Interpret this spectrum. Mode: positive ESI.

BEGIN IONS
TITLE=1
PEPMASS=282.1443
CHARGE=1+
150.092 100 C9H12NO+
265.138 43
247.127 29
219.132 18
184.061 13 C8H10NO4+
97.029 13 C5H5O2+
245.123 11
266.104 10
217.127 10
70.066 10 C4H8N+
END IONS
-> Tentative composition C13H20N3O4+. Another ion of the same compound would help confirm this. It comes off at 2.4 min.

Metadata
Source given for the study: cereal vinegar sediment (food)
MS platform: Q Exactive HF-X
Material: cereal vinegar sediment
Method: positive mode, HSS T3, Q Exactive HF-X
Extract: 80% methanol
Study: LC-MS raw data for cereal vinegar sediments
